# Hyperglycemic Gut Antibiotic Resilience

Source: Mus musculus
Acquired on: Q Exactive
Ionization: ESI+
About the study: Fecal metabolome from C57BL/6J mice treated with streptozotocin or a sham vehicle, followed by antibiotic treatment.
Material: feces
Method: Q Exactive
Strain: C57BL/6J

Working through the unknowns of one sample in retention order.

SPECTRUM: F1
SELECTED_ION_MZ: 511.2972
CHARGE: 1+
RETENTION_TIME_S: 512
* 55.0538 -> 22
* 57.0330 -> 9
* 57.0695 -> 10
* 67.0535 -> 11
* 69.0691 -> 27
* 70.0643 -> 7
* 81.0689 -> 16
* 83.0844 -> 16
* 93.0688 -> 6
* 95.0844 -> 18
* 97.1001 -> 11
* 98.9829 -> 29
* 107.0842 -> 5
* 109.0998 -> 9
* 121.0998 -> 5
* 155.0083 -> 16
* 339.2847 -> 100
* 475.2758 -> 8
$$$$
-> Small ions: 70.0643 C4H8N+, 69.0691 C5H9+, 57.0695 C4H9+, 57.0330 C3H5O+, 55.0538 C4H7+. No confident formula. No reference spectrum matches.

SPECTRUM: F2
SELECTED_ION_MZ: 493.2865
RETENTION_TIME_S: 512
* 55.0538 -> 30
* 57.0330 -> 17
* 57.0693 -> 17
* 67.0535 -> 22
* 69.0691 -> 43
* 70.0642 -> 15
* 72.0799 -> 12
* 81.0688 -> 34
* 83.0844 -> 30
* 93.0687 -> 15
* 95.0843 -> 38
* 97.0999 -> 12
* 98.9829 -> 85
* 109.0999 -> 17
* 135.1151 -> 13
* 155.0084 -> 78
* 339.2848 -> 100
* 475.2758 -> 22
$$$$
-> Precursor loses H2O to 475.2758. Small ions: 72.0799 C4H10N+, 70.0642 C4H8N+, 69.0691 C5H9+, 57.0693 C4H9+, 57.0330 C3H5O+, 55.0538 C4H7+. Often a marker: 70.0642 (proline immonium); isomers are possible. No confident formula. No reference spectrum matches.

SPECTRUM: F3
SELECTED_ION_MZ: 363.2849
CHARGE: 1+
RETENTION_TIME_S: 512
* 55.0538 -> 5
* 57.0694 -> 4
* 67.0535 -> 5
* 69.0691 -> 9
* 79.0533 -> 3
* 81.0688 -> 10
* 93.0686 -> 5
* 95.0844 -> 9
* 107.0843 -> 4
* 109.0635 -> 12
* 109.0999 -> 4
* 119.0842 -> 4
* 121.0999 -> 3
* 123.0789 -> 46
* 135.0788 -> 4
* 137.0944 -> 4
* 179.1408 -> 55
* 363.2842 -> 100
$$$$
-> Small ions: 69.0691 C5H9+, 57.0694 C4H9+, 55.0538 C4H7+. No confident formula. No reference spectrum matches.

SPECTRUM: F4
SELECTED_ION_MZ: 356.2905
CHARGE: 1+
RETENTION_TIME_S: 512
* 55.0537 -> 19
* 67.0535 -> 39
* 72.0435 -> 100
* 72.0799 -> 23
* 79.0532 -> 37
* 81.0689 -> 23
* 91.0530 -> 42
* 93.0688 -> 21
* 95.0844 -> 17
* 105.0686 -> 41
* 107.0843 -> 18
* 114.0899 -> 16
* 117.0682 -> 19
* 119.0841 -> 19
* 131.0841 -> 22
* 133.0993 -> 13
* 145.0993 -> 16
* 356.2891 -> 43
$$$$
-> Small ions: 72.0799 C4H10N+, 72.0435 C3H6NO+, 55.0537 C4H7+. No confident formula. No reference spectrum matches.

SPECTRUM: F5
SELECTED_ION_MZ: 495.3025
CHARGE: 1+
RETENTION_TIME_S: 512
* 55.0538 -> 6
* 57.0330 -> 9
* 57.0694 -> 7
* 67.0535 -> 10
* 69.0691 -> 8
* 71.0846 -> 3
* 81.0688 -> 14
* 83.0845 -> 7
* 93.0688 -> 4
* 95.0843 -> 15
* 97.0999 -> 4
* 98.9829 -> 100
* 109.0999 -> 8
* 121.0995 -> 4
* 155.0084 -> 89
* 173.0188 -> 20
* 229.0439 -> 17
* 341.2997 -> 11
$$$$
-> Small ions: 83.0845 C6H11+, 69.0691 C5H9+, 57.0694 C4H9+, 57.0330 C3H5O+, 55.0538 C4H7+. No confident formula. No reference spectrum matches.

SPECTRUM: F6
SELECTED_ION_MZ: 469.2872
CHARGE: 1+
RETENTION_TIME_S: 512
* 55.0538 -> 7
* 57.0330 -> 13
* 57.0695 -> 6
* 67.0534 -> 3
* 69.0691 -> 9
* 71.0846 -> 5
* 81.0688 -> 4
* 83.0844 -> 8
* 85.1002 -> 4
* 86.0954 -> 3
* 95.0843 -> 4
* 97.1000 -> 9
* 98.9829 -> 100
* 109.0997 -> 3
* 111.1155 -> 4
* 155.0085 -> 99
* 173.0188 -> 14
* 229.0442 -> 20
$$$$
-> Small ions: 71.0846 C5H11+, 69.0691 C5H9+, 57.0695 C4H9+, 57.0330 C3H5O+, 55.0538 C4H7+. No confident formula. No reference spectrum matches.

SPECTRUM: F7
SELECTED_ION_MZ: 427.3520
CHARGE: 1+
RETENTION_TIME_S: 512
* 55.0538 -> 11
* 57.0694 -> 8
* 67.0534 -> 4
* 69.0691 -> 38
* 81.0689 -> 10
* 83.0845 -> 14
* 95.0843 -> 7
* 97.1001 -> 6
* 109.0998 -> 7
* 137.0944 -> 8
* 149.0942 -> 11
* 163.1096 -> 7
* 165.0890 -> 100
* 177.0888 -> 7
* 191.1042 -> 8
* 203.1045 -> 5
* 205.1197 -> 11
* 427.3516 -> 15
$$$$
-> Small ions: 83.0845 C6H11+, 69.0691 C5H9+, 57.0694 C4H9+, 55.0538 C4H7+. No confident formula. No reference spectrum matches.

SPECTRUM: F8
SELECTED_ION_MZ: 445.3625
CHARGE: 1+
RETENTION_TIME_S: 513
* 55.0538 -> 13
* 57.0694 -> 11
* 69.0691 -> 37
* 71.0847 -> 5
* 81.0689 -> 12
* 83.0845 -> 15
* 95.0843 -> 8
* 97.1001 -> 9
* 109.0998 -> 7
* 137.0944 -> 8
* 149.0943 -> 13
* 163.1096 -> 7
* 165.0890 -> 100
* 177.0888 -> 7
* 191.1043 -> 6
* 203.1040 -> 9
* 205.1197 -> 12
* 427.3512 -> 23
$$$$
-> Precursor loses H2O to 427.3512. Small ions: 83.0845 C6H11+, 69.0691 C5H9+, 57.0694 C4H9+, 55.0538 C4H7+. No confident formula. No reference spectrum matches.

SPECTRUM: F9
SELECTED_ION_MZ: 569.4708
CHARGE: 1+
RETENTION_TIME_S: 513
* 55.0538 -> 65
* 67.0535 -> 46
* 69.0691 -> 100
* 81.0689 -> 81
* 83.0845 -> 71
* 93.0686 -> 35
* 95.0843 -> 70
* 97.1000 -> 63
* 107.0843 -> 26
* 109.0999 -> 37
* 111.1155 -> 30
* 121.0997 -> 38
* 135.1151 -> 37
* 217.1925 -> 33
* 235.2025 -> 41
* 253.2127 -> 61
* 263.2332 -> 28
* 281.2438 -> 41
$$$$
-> Small ions: 83.0845 C6H11+, 69.0691 C5H9+, 55.0538 C4H7+. No confident formula. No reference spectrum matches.

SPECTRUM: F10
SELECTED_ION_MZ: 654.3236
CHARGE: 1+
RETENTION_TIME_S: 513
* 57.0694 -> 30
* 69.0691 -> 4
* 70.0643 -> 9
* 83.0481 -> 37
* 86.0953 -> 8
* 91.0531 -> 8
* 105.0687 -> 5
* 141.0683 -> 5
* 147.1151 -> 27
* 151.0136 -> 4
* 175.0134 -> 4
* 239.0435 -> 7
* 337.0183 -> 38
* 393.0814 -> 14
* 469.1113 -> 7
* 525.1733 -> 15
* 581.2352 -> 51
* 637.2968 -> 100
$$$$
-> Precursor loses NH3 to 637.2968. Small ions: 70.0643 C4H8N+, 57.0694 C4H9+. No confident formula. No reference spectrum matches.

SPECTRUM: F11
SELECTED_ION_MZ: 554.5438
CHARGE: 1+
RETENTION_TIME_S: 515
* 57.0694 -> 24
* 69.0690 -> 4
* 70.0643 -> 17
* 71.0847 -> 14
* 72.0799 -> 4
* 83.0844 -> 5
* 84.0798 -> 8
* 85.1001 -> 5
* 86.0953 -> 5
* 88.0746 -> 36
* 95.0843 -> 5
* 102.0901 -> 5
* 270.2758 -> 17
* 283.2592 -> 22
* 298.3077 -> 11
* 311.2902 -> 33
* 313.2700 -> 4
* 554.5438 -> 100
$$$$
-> Small ions: 84.0798 C5H10N+, 72.0799 C4H10N+, 71.0847 C5H11+, 70.0643 C4H8N+, 69.0690 C5H9+, 57.0694 C4H9+. Often a marker: 84.0798 (lysine or pipecolate immonium), 70.0643 (proline immonium); isomers are possible. No confident formula. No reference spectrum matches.

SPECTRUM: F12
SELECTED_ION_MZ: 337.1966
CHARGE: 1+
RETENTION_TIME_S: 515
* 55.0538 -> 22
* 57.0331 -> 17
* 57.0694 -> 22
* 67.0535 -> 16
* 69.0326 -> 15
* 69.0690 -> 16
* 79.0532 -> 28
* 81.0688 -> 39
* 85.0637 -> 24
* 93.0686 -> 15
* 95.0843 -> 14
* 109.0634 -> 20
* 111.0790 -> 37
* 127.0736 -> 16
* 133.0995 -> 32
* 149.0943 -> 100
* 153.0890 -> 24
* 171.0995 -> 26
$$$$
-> Small ions: 69.0690 C5H9+, 57.0694 C4H9+, 57.0331 C3H5O+, 55.0538 C4H7+. No confident formula. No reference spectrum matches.

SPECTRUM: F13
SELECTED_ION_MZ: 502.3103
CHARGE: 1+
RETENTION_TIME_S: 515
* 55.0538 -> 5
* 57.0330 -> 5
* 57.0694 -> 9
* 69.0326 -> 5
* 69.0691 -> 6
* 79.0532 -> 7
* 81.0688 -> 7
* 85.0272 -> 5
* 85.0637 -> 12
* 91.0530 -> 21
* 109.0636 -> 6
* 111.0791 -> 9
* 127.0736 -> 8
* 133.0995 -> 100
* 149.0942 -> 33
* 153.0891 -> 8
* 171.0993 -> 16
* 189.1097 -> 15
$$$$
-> Small ions: 69.0691 C5H9+, 57.0694 C4H9+, 55.0538 C4H7+. No confident formula. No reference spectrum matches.

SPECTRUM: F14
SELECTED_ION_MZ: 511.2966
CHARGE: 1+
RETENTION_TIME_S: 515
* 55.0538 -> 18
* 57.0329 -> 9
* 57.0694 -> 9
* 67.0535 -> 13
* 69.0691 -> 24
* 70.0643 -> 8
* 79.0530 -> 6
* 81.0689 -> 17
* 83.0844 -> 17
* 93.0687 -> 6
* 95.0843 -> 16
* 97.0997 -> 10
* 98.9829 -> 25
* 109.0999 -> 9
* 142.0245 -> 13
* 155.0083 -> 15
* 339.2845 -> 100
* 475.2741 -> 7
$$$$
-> Small ions: 70.0643 C4H8N+, 69.0691 C5H9+, 57.0694 C4H9+, 57.0329 C3H5O+, 55.0538 C4H7+. No confident formula. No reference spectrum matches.

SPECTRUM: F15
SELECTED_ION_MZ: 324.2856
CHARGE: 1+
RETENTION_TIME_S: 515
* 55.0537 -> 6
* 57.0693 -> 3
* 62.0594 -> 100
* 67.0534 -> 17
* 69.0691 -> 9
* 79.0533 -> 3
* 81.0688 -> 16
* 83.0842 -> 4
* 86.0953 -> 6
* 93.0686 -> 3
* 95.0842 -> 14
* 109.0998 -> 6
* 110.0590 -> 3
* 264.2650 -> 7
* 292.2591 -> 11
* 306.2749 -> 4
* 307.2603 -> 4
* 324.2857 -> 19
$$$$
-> Precursor loses CH4O to 292.2591. Small ions: 69.0691 C5H9+, 62.0594 C2H8NO+, 55.0537 C4H7+. No confident formula. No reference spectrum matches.

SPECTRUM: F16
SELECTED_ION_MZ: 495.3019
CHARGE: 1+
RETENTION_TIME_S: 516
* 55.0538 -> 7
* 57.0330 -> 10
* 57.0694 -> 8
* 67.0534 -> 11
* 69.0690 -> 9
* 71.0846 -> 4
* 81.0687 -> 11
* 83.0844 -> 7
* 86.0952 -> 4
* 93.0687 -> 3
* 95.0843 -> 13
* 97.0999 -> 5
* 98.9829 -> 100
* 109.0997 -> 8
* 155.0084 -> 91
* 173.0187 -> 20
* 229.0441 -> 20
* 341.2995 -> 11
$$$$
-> Small ions: 69.0690 C5H9+, 57.0694 C4H9+, 57.0330 C3H5O+, 55.0538 C4H7+. No confident formula. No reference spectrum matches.

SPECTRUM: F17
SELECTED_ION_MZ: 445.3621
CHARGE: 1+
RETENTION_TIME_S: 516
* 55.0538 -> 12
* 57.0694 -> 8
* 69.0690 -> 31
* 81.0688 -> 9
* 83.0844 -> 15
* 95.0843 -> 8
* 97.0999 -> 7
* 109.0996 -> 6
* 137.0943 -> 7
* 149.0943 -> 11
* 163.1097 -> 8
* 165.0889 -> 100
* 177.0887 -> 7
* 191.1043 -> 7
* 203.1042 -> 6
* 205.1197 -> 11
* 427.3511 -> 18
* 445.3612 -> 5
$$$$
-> Precursor loses H2O to 427.3511. Small ions: 69.0690 C5H9+, 57.0694 C4H9+, 55.0538 C4H7+. No confident formula. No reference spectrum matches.

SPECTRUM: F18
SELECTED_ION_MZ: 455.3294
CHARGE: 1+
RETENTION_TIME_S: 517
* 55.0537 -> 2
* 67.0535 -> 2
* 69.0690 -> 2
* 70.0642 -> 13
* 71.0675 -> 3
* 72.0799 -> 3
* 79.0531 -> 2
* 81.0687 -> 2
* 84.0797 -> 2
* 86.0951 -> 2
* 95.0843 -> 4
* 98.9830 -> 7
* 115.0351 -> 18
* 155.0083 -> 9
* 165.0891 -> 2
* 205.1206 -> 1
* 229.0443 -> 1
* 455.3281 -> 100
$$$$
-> Small ions: 72.0799 C4H10N+, 70.0642 C4H8N+, 69.0690 C5H9+, 55.0537 C4H7+. Often a marker: 70.0642 (proline immonium); isomers are possible. No confident formula. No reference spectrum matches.

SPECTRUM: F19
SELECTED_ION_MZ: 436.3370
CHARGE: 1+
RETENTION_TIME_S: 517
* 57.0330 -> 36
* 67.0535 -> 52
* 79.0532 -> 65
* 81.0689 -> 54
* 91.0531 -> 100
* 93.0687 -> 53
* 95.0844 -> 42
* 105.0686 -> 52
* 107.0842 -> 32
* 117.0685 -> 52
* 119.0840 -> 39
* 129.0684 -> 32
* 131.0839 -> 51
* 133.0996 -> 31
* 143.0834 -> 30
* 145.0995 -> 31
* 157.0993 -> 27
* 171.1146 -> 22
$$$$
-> Small ions: 57.0330 C3H5O+. No confident formula. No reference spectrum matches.

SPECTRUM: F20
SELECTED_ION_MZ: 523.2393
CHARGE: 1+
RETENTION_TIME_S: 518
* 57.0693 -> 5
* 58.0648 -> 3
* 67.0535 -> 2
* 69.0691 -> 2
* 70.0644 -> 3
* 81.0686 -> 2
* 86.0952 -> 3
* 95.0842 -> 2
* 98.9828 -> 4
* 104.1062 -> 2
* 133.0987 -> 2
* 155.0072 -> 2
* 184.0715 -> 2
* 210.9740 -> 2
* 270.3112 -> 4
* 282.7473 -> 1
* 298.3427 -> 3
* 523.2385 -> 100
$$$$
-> Small ions: 104.1062 C5H14NO+, 70.0644 C4H8N+, 69.0691 C5H9+, 67.0535 C5H7+, 58.0648 C3H8N+, 57.0693 C4H9+. Often a marker: 104.1062 (choline), 70.0644 (proline immonium); isomers are possible. No confident formula. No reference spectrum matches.

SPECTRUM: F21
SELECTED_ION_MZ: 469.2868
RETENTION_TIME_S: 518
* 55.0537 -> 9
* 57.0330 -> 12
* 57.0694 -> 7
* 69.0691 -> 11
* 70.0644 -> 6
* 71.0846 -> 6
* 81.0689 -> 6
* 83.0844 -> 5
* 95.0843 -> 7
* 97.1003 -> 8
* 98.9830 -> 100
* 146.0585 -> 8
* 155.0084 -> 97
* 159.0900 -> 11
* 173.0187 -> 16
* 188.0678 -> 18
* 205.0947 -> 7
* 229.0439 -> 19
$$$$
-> Small ions: 97.1003 C7H13+, 71.0846 C5H11+, 70.0644 C4H8N+, 69.0691 C5H9+, 57.0694 C4H9+, 57.0330 C3H5O+, 55.0537 C4H7+. No confident formula. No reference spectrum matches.

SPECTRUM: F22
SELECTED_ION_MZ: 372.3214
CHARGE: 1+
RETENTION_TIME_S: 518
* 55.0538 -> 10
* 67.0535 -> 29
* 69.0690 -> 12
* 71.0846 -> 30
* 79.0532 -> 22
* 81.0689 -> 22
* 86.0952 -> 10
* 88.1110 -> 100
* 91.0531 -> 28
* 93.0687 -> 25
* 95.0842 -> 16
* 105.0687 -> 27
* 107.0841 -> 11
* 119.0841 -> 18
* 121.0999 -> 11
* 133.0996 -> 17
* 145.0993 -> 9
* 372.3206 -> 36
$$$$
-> Small ions: 71.0846 C5H11+, 69.0690 C5H9+, 55.0538 C4H7+. No confident formula. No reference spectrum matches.

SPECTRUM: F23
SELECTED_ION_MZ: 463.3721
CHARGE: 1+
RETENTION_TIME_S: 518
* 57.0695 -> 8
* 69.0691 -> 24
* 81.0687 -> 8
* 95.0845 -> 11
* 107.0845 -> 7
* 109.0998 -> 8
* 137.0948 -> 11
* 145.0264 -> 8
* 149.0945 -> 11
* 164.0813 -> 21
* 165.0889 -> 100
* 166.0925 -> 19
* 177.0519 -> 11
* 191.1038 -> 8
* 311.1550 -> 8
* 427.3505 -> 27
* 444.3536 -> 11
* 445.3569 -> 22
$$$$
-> Precursor loses 2 H2O to 427.3505. Small ions: 69.0691 C5H9+, 57.0695 C4H9+. No confident formula. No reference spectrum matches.

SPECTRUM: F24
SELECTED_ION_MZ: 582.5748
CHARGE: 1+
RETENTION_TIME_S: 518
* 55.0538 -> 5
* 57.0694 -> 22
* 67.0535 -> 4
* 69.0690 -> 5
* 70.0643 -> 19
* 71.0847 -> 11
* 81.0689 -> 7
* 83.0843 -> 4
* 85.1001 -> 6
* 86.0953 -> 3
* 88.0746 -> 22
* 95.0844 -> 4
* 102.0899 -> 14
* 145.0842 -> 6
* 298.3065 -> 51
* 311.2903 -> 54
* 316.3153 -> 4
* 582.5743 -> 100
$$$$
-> Small ions: 71.0847 C5H11+, 70.0643 C4H8N+, 69.0690 C5H9+, 57.0694 C4H9+, 55.0538 C4H7+. Often a marker: 70.0643 (proline immonium); isomers are possible. No confident formula. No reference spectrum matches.

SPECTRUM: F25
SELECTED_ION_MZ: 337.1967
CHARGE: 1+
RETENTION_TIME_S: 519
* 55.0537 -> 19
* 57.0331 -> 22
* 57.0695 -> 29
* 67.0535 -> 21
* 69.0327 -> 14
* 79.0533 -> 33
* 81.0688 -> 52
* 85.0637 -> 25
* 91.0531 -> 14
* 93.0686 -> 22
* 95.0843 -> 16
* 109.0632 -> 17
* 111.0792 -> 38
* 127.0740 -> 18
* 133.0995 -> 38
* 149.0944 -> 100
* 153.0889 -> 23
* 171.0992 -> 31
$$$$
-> Small ions: 67.0535 C5H7+, 57.0695 C4H9+, 57.0331 C3H5O+, 55.0537 C4H7+. No confident formula. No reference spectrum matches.
